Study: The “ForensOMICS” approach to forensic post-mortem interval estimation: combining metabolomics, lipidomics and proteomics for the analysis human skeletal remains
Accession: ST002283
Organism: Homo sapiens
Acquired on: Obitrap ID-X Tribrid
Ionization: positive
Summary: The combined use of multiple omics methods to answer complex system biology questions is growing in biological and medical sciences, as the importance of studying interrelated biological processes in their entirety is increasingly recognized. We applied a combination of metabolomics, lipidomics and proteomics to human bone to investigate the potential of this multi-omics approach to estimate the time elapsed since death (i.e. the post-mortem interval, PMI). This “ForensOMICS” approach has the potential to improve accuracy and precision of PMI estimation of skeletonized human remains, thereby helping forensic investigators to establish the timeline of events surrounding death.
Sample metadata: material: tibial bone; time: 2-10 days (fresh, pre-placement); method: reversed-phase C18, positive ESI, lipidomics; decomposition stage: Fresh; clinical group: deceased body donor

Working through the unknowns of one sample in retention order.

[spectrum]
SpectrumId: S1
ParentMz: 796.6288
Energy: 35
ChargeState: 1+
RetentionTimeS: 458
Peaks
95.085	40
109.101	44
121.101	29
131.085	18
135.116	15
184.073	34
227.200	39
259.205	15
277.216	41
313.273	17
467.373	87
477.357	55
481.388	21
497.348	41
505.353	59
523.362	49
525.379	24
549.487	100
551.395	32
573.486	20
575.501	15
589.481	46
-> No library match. Formula: undetermined. By mass alone: 135.116 C10H15+, 131.085 C10H11+, 121.101 C9H13+, 109.101 C8H13+, 95.085 C7H11+.

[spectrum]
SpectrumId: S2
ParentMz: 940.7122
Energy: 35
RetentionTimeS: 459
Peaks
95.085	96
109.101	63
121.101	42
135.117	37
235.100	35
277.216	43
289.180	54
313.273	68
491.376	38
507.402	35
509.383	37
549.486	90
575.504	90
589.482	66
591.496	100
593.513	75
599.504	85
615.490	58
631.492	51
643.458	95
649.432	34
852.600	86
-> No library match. Formula: undetermined. By mass alone: 135.117 C10H15+, 121.101 C9H13+, 109.101 C8H13+, 95.085 C7H11+. The spectrum may be mixed.

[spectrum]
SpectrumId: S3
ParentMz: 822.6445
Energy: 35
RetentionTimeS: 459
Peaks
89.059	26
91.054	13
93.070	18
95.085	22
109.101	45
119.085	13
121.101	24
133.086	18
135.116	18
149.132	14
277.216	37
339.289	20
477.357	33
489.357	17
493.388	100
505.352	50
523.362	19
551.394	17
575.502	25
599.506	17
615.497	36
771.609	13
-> Ion formula probably C48H88NO9+. The spectrum may be mixed.
Annotated peaks: 615.497: C39H67O5+; 575.502: C37H67O4+; 551.394: C32H55O7+; 523.362: C30H51O7+; 505.352: C30H49O6+; 493.388: C30H53O5+; 489.357: C30H49O5+; 477.357: C29H49O5+; 339.289: C21H39O3+; 277.216: C18H29O2+; 149.132: C11H17+; 135.116: C10H15+; 121.101: C9H13+; 119.085: C9H11+; 109.101: C8H13+; 95.085: C7H11+; 93.070: C7H9+; 91.054: C7H7+

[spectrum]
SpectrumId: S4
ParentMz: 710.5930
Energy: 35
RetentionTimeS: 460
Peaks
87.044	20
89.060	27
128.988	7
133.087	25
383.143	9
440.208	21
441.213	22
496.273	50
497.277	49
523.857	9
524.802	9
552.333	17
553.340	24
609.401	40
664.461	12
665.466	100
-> Ion formula probably C42H80NO7+. A better scan would help confirm this. Some main peaks are unassigned, so the spectrum may be mixed.

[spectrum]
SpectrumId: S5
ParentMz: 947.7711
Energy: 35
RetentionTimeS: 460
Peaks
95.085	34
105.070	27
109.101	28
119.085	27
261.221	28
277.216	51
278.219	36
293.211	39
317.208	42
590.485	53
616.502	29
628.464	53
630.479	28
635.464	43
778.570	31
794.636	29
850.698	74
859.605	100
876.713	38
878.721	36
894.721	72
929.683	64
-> Ion formula probably C57H104NO9+. What was isolated is the M+1 isotope of that ion.

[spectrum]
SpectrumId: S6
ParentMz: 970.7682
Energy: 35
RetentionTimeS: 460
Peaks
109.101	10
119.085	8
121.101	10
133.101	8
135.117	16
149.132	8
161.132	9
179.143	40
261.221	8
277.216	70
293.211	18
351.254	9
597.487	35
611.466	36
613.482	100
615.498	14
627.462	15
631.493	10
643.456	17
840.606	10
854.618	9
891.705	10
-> Ion formula probably C59H104NO9+.
Annotated peaks: 891.705: C57H95O7+ loss of C2H9NO2; 643.456: C39H63O7+; 631.493: C39H67O6+; 627.462: C39H63O6+; 615.498: C39H67O5+; 613.482: C39H65O5+; 611.466: C39H63O5+; 597.487: C39H65O4+; 293.211: C18H29O3+; 277.216: C18H29O2+; 261.221: C18H29O+; 179.143: C12H19O+; 161.132: C12H17+; 149.132: C11H17+; 135.117: C10H15+; 133.101: C10H13+; 121.101: C9H13+; 119.085: C9H11+; 109.101: C8H13+

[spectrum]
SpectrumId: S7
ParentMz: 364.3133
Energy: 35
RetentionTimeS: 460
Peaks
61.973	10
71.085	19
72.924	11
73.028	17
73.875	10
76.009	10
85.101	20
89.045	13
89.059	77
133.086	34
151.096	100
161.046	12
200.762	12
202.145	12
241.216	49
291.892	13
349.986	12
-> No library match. Formula: undetermined. By mass alone: 151.096 C6H15O4+, 133.086 C6H13O3+, 89.059 C4H9O2+, 85.101 C6H13+, 73.028 C3H5O2+, 71.085 C5H11+.

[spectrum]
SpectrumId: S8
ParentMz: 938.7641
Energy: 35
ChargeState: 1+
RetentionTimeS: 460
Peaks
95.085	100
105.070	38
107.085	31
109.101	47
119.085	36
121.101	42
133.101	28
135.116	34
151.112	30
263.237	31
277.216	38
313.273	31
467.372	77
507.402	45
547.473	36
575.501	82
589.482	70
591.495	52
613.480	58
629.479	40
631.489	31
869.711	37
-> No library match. Formula: undetermined. By mass alone: 151.112 C10H15O+, 135.116 C10H15+, 133.101 C10H13+, 121.101 C9H13+, 119.085 C9H11+, 109.101 C8H13+, 107.085 C8H11+, 105.070 C8H9+, 95.085 C7H11+.

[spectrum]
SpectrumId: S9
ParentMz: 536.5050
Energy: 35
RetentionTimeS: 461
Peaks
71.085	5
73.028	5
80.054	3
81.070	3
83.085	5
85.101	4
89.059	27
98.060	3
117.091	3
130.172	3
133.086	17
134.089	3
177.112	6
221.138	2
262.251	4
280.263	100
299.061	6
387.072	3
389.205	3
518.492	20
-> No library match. Formula: undetermined. By mass alone: 133.086 C6H13O3+, 89.059 C4H9O2+, 73.028 C3H5O2+. The spectrum may be mixed.

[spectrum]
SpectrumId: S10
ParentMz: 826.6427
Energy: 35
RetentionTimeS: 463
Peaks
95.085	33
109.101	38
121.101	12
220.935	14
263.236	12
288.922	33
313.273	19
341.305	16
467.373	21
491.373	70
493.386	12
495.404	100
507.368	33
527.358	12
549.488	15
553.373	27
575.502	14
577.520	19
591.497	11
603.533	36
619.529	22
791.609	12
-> Ion formula probably C47H88NO10+. The spectrum may be mixed.
Annotated peaks: 619.529: C39H71O5+; 603.533: C39H71O4+; 591.497: C37H67O5+; 575.502: C37H67O4+; 553.373: C31H53O8+; 549.488: C35H65O4+; 527.358: C29H51O8+; 507.368: C30H51O6+; 495.404: C30H55O5+; 491.373: C30H51O5+; 467.373: C28H51O5+; 341.305: C21H41O3+; 313.273: C19H37O3+; 263.236: C18H31O+; 121.101: C9H13+; 109.101: C8H13+; 95.085: C7H11+

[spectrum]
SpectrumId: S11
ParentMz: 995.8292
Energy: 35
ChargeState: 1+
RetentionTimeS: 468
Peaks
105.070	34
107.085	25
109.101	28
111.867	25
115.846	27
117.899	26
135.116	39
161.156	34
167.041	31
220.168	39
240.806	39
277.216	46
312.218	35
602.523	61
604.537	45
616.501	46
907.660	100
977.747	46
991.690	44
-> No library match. Formula: undetermined. By mass alone: 135.116 C10H15+, 109.101 C8H13+, 107.085 C8H11+, 105.070 C8H9+. The spectrum may be mixed.

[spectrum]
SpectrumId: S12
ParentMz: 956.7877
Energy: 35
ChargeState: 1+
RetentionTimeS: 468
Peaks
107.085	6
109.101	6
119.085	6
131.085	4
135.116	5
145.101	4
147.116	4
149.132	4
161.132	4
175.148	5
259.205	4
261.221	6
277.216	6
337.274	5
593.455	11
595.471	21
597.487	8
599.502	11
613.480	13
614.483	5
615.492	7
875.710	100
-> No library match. Formula: undetermined. By mass alone: 135.116 C10H15+, 119.085 C9H11+, 109.101 C8H13+, 107.085 C8H11+.

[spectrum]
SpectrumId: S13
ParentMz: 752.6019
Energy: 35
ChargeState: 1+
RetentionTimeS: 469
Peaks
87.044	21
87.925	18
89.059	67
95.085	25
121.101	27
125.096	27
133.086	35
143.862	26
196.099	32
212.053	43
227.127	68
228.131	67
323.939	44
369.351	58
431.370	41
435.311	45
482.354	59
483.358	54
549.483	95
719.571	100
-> Ion formula C44H82NO8+; adduct and structure open. A better scan would help confirm this.

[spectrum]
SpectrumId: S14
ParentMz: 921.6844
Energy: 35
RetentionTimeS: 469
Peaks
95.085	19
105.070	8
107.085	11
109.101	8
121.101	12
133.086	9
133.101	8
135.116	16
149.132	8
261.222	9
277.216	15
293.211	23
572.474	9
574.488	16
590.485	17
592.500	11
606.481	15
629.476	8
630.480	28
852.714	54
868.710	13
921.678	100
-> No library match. Formula: undetermined. By mass alone: 149.132 C11H17+, 135.116 C10H15+, 133.101 C10H13+, 133.086 C6H13O3+, 121.101 C9H13+, 109.101 C8H13+, 107.085 C8H11+, 105.070 C8H9+, 95.085 C7H11+. The spectrum may be mixed.

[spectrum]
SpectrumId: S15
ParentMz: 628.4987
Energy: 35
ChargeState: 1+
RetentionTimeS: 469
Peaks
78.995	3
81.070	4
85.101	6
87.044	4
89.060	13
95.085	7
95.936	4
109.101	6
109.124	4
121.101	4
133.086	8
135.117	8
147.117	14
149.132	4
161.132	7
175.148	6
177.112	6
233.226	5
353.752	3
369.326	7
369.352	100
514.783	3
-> Ion formula probably C32H70NO10+. A better scan would help confirm this.

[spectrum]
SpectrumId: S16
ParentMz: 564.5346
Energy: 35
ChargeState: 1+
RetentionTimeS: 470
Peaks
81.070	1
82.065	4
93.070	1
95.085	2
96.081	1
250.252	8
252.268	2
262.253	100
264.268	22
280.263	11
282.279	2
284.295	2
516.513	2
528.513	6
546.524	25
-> Tentatively the lipid Cer 36:2;O2 (C36H69NO3, [M+H]+).
Annotated peaks: 546.524: C36H68NO2+ loss of H2O; 528.513: C36H66NO+ loss of 2 H2O; 280.263: C18H34NO+; 264.268: C18H34N+; 262.253: C18H32N+; 250.252: C17H32N+; 82.065: C5H8N+

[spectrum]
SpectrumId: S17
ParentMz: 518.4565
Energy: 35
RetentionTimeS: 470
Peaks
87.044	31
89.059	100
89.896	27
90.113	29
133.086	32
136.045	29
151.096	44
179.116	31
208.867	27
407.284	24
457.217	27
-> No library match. Formula: undetermined. By mass alone: 151.096 C6H15O4+, 133.086 C6H13O3+, 89.059 C4H9O2+, 87.044 C4H7O2+.

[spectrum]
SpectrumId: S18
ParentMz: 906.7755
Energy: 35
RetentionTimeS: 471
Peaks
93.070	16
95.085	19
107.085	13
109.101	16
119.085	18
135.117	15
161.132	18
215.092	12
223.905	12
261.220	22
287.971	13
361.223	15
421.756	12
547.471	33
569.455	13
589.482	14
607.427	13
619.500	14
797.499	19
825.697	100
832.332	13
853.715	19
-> Ion formula probably C55H104NO8+. The spectrum may be mixed.
Annotated peaks: 825.697: C53H93O6+ loss of C2H11NO2; 589.482: C37H65O5+; 547.471: C35H63O4+; 361.223: C21H31NO4+•; 261.220: C18H29O+; 215.092: C10H15O5+; 161.132: C12H17+; 135.117: C10H15+; 119.085: C9H11+; 109.101: C8H13+; 107.085: C8H11+; 95.085: C7H11+; 93.070: C7H9+

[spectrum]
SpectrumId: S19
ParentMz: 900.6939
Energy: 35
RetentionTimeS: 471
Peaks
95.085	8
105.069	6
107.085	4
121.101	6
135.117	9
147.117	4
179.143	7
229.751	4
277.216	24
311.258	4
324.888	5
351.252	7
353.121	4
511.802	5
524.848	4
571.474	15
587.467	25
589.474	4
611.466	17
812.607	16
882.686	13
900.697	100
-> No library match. Formula: undetermined. By mass alone: 147.117 C11H15+, 135.117 C10H15+, 121.101 C9H13+, 107.085 C8H11+, 105.069 C8H9+, 95.085 C7H11+.

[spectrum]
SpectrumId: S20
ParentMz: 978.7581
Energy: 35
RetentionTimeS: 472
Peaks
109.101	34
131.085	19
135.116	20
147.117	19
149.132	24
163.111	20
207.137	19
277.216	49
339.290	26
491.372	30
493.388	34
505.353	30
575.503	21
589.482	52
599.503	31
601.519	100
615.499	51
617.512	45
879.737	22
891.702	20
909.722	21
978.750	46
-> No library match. Formula: undetermined. By mass alone: 163.111 C11H15O+, 149.132 C11H17+, 147.117 C11H15+, 135.116 C10H15+, 131.085 C10H11+, 109.101 C8H13+.

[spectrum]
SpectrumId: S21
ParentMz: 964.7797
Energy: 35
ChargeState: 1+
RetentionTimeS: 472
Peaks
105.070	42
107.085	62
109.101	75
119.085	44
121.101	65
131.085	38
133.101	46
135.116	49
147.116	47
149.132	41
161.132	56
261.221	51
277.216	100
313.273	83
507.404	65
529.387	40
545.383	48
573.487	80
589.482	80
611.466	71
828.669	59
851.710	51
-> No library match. Formula: undetermined. By mass alone: 161.132 C12H17+, 149.132 C11H17+, 147.116 C11H15+, 135.116 C10H15+, 133.101 C10H13+, 131.085 C10H11+, 121.101 C9H13+, 119.085 C9H11+, 109.101 C8H13+, 107.085 C8H11+, 105.070 C8H9+.

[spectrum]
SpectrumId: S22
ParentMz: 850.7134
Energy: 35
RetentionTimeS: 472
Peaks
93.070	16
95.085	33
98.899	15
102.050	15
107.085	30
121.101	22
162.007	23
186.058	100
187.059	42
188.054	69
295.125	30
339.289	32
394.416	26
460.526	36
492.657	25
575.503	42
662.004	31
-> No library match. Formula: undetermined. By mass alone: 121.101 C9H13+, 107.085 C8H11+, 95.085 C7H11+, 93.070 C7H9+. The spectrum may be mixed.
